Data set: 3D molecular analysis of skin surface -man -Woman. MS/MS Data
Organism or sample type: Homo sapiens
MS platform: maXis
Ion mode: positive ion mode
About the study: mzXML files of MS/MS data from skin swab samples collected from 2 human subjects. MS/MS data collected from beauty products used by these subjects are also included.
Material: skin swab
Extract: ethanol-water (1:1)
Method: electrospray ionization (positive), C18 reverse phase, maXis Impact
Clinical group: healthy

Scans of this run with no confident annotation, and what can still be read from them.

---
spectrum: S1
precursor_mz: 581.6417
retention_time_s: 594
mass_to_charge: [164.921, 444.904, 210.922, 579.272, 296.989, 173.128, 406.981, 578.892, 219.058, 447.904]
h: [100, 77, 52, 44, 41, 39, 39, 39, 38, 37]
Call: Likely inorganic or metal-containing ion. (p = 0.65)

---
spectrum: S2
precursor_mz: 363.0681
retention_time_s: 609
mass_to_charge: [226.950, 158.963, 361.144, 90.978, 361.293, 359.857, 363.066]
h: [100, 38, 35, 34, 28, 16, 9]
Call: Likely inorganic or metal-containing ion. (p = 0.65)
